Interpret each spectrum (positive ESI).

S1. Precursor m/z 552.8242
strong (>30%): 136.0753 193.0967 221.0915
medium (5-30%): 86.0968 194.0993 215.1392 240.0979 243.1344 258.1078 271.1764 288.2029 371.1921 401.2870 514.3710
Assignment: Small ions: 86.0968 C5H12N+. Possible markers: 86.0968 (leucine or isoleucine immonium). RT 285 s.

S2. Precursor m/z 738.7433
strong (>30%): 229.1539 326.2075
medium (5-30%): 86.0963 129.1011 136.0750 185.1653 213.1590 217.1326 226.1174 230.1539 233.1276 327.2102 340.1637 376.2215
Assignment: Small ions: 86.0963 C5H12N+. RT 285 s.

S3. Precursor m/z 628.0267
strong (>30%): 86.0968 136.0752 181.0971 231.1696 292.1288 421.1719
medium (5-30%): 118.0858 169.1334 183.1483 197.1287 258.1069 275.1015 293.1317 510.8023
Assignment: Small ions: 169.1334 C9H17N2O+, 118.0858 C5H12NO2+, 86.0968 C5H12N+. Possible markers: 86.0968 (leucine or isoleucine immonium). RT 292 s.

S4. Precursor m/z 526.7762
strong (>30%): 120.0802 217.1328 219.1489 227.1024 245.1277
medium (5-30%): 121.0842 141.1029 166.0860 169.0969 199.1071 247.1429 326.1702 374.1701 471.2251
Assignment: Small ions: 141.1029 C7H13N2O+, 120.0802 C8H10N+. Possible markers: 120.0802 (phenylalanine immonium). RT 297 s.

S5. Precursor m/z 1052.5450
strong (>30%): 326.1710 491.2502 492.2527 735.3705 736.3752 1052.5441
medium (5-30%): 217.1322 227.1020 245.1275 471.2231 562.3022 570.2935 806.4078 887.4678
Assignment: Tentatively CC(NC(=O)C(NC(=O)C(N)Cc1ccccc1)C(C)C)C(=O)N1CCCC1C(=O)NC(Cc1ccccc1)C(=O)N1CCCC1C(=O)NC(CCC(=O)O)C(=O)NC(C(=O)NC(Cc1ccccc1)C(=O)O)C(C)C or a related isomer (C55H73N9O12, [M+H]+). Likely class: Carboxylic acids and derivatives. RT 297 s.
Assigned peaks: 1052.5441 C55H74N9O12+ precursor | 245.1275 C14H17N2O2+ | 217.1322 C13H17N2O+
Chance of each structure for C55H73N9O12 [M+H]+: CC(NC(=O)C(NC(=O)C(N)Cc1ccccc1)C(C)C)C(=O)N1CCCC1C(=O)NC(Cc1ccccc1)C(=O)N1CCCC1C(=O)NC(CCC(=O)O)C(=O)NC(C(=O)NC(Cc1ccccc1)C(=O)O)C(C)C (67%) | something else (33%)

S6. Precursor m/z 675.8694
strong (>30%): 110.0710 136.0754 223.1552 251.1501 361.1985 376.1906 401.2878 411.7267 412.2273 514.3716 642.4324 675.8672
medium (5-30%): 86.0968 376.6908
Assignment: Small ions: 86.0968 C5H12N+. Possible markers: 86.0968 (leucine or isoleucine immonium). RT 297 s.

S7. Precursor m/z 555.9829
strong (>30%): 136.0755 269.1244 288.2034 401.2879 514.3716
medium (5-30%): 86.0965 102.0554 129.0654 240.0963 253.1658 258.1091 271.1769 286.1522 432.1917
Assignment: Small ions: 129.0654 C5H9N2O2+, 102.0554 C4H8NO2+, 86.0965 C5H12N+. Possible markers: 86.0965 (leucine or isoleucine immonium). RT 298 s.

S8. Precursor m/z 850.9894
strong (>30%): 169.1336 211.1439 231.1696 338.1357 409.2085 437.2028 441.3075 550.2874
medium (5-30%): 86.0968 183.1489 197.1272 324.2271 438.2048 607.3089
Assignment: Small ions: 169.1336 C9H17N2O+, 86.0968 C5H12N+. Possible markers: 86.0968 (leucine or isoleucine immonium). RT 308 s.

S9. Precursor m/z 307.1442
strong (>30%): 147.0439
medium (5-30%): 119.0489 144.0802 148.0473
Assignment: [M+H]+ of C19H18N2O2; best candidate, uncertain: O=C(C=Cc1ccc(O)cc1)NCCc1c[nH]c2ccccc12. Likely class: Indoles and derivatives. RT 308 s.
Assigned peaks: 147.0439 C9H7O2+ loss of C10H12N2 | 144.0802 C10H10N+ loss of C9H9NO2 | 119.0489 C8H7O+ loss of C11H12N2O
Chance of each structure for C19H18N2O2 [M+H]+: O=C(C=Cc1ccc(O)cc1)NCCc1c[nH]c2ccccc12 (57%) | O=C(C=Cc1ccc(O)cc1)NCCc1cc2ccccc2[nH]1 (3%) | something else (40%)

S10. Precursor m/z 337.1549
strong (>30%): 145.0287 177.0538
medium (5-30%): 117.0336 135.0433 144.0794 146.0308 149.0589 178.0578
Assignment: Likely COc1cc(C=CC(=O)NCCc2c[nH]c3ccccc23)ccc1O (C20H20N2O3, [M+H]+). RT 313 s.
Assigned peaks: 177.0538 C10H9O3+ feruloyl acylium | 149.0589 C9H9O2+ loss of C11H12N2O | 145.0287 C9H5O2+ loss of C11H16N2O | 135.0433 C8H7O2+ | 117.0336 C8H5O+
Chance of each structure for C20H20N2O3 [M+H]+: COc1cc(C=CC(=O)NCCc2c[nH]c3ccccc23)ccc1O (75%) | something else (25%)

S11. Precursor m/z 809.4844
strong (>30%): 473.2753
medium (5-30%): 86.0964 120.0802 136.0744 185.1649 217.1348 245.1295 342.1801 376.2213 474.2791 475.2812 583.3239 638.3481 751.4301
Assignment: Small ions: 120.0802 C8H10N+, 86.0964 C5H12N+. RT 314 s.

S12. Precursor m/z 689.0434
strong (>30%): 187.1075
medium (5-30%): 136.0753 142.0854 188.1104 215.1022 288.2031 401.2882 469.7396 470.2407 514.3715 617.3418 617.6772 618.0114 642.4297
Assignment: No confident match or formula. RT 315 s.

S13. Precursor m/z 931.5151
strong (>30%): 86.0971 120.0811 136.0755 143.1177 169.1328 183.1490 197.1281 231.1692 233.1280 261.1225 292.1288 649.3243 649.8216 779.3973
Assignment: Small ions: 143.1177 C7H15N2O+, 120.0811 C8H10N+, 86.0971 C5H12N+. Possible markers: 120.0811 (phenylalanine immonium), 86.0971 (leucine or isoleucine immonium). RT 319 s.

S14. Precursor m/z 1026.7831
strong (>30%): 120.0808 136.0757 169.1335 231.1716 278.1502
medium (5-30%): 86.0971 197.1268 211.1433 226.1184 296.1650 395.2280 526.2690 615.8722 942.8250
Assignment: Small ions: 169.1335 C9H17N2O+, 136.0757 C8H10NO+, 120.0808 C8H10N+, 86.0971 C5H12N+. Possible markers: 136.0757 (tyrosine immonium), 120.0808 (phenylalanine immonium), 86.0971 (leucine or isoleucine immonium). RT 327 s.

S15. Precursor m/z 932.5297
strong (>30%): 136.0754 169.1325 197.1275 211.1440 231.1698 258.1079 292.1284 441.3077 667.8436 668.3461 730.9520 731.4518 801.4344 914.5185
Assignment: Losses from the precursor: H2O to 914.5185. RT 328 s.

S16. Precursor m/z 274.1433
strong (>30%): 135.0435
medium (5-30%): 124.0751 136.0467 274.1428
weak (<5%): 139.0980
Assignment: Likely Piperamide-C5:1, O=C(C=CCCc1ccc2c(c1)OCO2)N1CCCC1 (C16H19NO3, [M+H]+). RT 330 s.
Assigned peaks: 274.1428 C16H20NO3+ precursor | 135.0435 C8H7O2+ methylenedioxybenzyl or methoxybenzoyl | 124.0751 C7H10NO+ loss of C9H10O2
Chance of each structure for C16H19NO3 [M+H]+: Piperamide-C5:1, O=C(C=CCCc1ccc2c(c1)OCO2)N1CCCC1 (71%) | something else (29%)

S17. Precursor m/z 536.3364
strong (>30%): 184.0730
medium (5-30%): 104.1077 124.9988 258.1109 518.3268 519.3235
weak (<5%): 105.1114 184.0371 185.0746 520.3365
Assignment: C26H51NO8P+; most likely C26H50NO8P as [M+H]+. No structure assigned. RT 347 s.
Assigned peaks: 184.0730 C5H15NO4P+ | 184.0371 C4H11NO5P+ | 124.9988 C2H6O4P+

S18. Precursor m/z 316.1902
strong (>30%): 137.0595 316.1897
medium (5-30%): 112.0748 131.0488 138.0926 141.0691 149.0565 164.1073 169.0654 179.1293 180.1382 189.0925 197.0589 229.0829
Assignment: C19H26NO3+; most likely C19H25NO3 as [M+H]+. No structure assigned. RT 348 s.
Assigned peaks: 316.1897 C19H26NO3+ precursor | 180.1382 C11H18NO+ loss of C8H8O2 | 169.0654 C12H9O+ loss of C7H17NO2 | 164.1073 C10H14NO+ loss of C9H12O2 | 141.0691 C11H9+ loss of C8H17NO3 | 137.0595 C8H9O2+ loss of C11H17NO | 131.0488 C9H7O+ loss of C10H19NO2 | 112.0748 C6H10NO+
Chance of each structure for C19H25NO3 [M+H]+: COc1cc(CCC=CC=CC(=O)N2CCCCC2)ccc1O (in silico) (18%) | something else (82%)

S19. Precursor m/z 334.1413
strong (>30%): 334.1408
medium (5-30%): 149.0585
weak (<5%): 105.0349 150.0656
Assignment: [M+Na]+ of C19H21NO3; best candidate, uncertain: Piperettine, O=C(C=CC=CC=Cc1ccc2c(c1)OCO2)N1CCCCC1. Likely class: Benzodioxoles. Another ion of the same compound would help confirm this. RT 392 s.
Assigned peaks: 334.1408 C19H21NNaO3+ precursor | 149.0585 C9H9O2+ loss of C10H12NNaO

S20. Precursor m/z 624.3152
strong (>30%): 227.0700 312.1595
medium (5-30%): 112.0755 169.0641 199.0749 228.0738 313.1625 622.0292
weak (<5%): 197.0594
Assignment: Candidate ion formulas, none certain: C28H51NO12P+ (score 0.15, explains 83%). RT 396 s.

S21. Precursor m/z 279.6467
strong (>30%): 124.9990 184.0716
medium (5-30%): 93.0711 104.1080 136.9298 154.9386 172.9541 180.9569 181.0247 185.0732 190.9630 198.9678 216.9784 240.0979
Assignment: No confident match or formula. RT 404 s.

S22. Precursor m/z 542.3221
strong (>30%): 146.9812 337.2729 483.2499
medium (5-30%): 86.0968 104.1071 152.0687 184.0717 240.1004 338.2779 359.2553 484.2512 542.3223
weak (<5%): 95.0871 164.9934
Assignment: C26H50NNaO7P+; most likely C26H50NO7P as [M+Na]+. No structure assigned. Likely class: Glycerophospholipids. RT 404 s.
Assigned peaks: 542.3223 C26H50NNaO7P+ precursor | 483.2499 C23H41NaO7P+ loss of C3H9N | 337.2729 C21H37O3+ | 240.1004 C15H14NO2+ | 184.0717 C9H12O4+• | 152.0687 C6H11NNaO2+ | 146.9812 C2H5NaO4P+ | 104.1071 C5H14NO+ | 86.0968 C5H12N+

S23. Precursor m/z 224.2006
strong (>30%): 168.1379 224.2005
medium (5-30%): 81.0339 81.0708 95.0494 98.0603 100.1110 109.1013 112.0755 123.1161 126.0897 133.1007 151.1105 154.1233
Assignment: Likely the lipid FA 10:2 amide of isobutylamine (C14H25NO, [M+H]+). RT 407 s.
Assigned peaks: 224.2005 C14H26NO+ precursor | 168.1379 C10H18NO+ loss of C4H8 | 151.1105 C10H15O+ loss of C4H11N | 123.1161 C9H15+ loss of C5H11NO | 112.0755 C6H10NO+ loss of C8H16 | 109.1013 C8H13+ loss of C6H13NO | 100.1110 C6H14N+ loss of C8H12O | 98.0603 C5H8NO+ loss of C9H18 | 95.0494 C6H7O+ loss of C8H19N | 81.0339 C5H5O+ loss of C9H21N

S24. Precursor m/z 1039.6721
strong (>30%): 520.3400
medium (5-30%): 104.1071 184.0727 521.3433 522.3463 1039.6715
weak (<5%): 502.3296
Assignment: Ion formula probably C52H101N2O14P2+. Much of the strong signal is not assigned to this ion. RT 410 s.

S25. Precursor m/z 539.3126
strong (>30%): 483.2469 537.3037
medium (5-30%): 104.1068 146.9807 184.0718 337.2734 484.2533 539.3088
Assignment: Losses from the precursor: C4H8 to 483.2469. Small ions: 104.1068 C5H14NO+. RT 412 s.

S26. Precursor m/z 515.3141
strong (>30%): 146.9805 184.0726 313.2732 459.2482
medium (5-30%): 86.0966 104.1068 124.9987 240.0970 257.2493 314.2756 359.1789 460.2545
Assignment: Small ions: 104.1068 C5H14NO+, 86.0966 C5H12N+. Possible markers: 104.1068 (choline). RT 415 s.

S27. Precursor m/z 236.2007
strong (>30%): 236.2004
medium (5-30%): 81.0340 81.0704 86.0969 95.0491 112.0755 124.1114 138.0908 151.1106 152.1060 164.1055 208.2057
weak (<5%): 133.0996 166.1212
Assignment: Likely the lipid FA 10:2 amide of piperidine (C15H25NO, [M+H]+). RT 426 s.
Assigned peaks: 236.2004 C15H26NO+ precursor | 208.2057 C14H26N+ loss of CO | 152.1060 C9H14NO+ loss of C6H12 | 151.1106 C10H15O+ loss of C5H11N | 138.0908 C8H12NO+ loss of C7H14 | 124.1114 C8H14N+ loss of C7H12O | 112.0755 C6H10NO+ loss of C9H16 | 95.0491 C6H7O+ loss of C9H19N | 86.0969 C5H12N+ loss of C10H14O | 81.0704 C6H9+ loss of C9H17NO | 81.0340 C5H5O+ loss of C10H21N

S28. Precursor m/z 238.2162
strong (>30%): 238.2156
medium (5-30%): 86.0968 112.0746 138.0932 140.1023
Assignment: Ion formula probably C15H28NO+. RT 439 s.

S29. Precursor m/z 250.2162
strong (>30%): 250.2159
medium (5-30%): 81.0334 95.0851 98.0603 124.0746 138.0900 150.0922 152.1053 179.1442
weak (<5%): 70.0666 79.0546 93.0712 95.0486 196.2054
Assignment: A weak lead: FA 12:2 amide of pyrrolidine, C16H27NO, [M+H]+. RT 448 s.
Assigned peaks: 250.2159 C16H28NO+ precursor | 196.2054 C13H26N+ loss of C3H2O | 138.0900 C8H12NO+ loss of C8H16 | 124.0746 C7H10NO+ loss of C9H18 | 98.0603 C5H8NO+ loss of C11H20 | 95.0851 C7H11+ loss of C9H17NO | 95.0486 C6H7O+ loss of C10H21N | 81.0334 C5H5O+ loss of C11H23N | 79.0546 C6H7+ loss of C10H21NO

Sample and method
Source given for the study: food metagenome
Acquired on: maXis
Preparation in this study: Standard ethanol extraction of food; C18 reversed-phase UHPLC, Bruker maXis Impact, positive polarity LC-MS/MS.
Method: C18 RP-UHPLC, maXis Impact, positive LC-MS/MS
Extract: ethanol
Data set: GFOP - Food - Plate13 complex
Tags: Global FoodOmics, GFOP, food, complex foods, metabolome, microbiome
MassIVE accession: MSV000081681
